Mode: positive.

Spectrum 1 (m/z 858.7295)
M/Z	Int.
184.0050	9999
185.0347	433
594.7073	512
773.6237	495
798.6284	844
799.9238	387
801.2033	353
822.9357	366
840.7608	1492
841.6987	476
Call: Ion formula probably C50H101NO7P+. This ion alone may not settle the call. Some main peaks are unassigned, so the spectrum may be mixed. RT = 4639 s

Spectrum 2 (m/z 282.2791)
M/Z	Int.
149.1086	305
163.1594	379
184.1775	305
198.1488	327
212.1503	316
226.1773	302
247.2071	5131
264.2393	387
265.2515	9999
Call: The ion is C18H36NO+. RT = 4646 s

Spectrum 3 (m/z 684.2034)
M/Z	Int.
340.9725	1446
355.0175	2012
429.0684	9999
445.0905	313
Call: Reads as siloxane background ion. This scan alone may not settle the call. RT = 4649 s

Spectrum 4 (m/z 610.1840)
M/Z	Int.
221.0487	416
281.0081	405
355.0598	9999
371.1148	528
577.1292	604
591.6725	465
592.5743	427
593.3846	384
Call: Reads as siloxane background ion. This scan alone may not settle the call. RT = 4654 s

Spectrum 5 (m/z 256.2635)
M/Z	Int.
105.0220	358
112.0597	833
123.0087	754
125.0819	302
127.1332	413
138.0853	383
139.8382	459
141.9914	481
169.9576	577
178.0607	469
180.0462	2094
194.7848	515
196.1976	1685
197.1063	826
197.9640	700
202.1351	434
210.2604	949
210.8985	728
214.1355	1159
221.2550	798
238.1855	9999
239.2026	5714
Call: Ion formula probably C16H34NO+. RT = 4657 s

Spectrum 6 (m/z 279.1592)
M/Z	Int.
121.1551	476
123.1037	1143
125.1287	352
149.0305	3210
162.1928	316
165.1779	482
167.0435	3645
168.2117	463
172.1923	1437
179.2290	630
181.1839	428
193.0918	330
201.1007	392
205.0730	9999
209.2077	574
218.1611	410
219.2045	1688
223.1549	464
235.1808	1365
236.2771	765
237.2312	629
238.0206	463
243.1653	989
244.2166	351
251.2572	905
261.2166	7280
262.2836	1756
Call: The ion is C16H23O4+. This scan alone may not settle the call. Some main peaks are unassigned, so the spectrum may be mixed. RT = 4658 s

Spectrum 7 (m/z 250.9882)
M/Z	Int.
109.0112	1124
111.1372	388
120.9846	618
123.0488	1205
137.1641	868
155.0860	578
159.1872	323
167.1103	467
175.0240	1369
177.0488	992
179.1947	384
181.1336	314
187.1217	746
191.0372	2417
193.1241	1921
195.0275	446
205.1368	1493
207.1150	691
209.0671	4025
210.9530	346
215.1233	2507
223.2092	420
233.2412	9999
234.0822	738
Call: Reads as inorganic or metal-containing ion. This scan alone may not settle the call. RT = 4666 s

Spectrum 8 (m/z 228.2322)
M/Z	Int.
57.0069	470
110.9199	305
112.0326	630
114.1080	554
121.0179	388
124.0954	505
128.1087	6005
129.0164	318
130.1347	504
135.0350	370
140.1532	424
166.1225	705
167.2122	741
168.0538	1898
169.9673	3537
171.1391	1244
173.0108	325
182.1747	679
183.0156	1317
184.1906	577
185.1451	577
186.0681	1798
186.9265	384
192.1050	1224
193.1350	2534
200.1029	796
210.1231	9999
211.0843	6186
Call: Ion formula probably C14H30NO+. This scan alone may not settle the call. Some main peaks are unassigned, so the spectrum may be mixed. RT = 4672 s

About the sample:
Source: Homo sapiens
Acquired on: LTQ Orbitrap Velos
This injection: method: lipidomics, positive mode; treatment: MERS-CoV delta16 mutant infection; material: Calu-3 2B4 cells; time: 18 hours
Data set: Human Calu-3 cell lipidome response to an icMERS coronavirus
